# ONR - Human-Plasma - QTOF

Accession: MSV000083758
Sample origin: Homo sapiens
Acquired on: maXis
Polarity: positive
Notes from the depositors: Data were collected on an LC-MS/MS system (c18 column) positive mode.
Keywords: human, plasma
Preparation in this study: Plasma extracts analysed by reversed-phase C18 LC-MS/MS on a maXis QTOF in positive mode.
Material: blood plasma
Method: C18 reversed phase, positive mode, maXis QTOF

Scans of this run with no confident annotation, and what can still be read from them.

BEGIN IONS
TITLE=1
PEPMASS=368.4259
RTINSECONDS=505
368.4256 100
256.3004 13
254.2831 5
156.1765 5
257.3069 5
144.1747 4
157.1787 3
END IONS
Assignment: Fragments: 256.3004 C17H38N+, 254.2831 C17H36N+, 144.1747 C9H22N+. Likely methyltrioctylammonium, CCCCCCCC[N+](C)(CCCCCCCC)CCCCCCCC (C25H54N, [M]+).
Ranked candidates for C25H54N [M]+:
  methyltrioctylammonium, CCCCCCCC[N+](C)(CCCCCCCC)CCCCCCCC (0.78)
  not listed (0.22)

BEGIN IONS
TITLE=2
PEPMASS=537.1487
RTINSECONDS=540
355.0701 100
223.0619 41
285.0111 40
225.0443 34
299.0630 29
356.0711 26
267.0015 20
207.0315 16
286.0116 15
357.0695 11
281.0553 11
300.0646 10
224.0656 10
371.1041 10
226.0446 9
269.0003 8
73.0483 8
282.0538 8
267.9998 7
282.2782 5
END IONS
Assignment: Reads as siloxane background ion.

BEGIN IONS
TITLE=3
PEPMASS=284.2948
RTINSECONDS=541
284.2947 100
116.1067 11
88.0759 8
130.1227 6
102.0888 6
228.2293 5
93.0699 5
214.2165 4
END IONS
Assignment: Fragments: 214.2165 C13H28NO+, 130.1227 C7H16NO+, 116.1067 C6H14NO+, 93.0699 C7H9+, 88.0759 C4H10NO+. Likely amylamine-C13:0, CCCCCCCCCCCCC(=O)NCCCCC or a close isomer (C18H37NO, [M+H]+).
Ranked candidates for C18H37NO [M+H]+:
  N-Isopentyltridecanamide, CCCCCCCCCCCCC(=O)NCCC(C)C (0.11)
  N-butyltetradecanamide, CCCCCCCCCCCCCC(=O)NCCCC (0.09)
  amylamine-C13:0, CCCCCCCCCCCCC(=O)NCCCCC (0.08)
  not listed (0.72)

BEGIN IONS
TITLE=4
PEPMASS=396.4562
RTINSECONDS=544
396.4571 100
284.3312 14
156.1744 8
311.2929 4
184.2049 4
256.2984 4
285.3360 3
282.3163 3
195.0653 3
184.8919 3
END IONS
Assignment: Tentatively decyl-methyl-dioctylazanium, CCCCCCCCCC[N+](C)(CCCCCCCC)CCCCCCCC or a related isomer (C27H58N, [M]+).
Ranked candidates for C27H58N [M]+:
  decyl-methyl-dioctylazanium, CCCCCCCCCC[N+](C)(CCCCCCCC)CCCCCCCC (0.56)
  not listed (0.44)
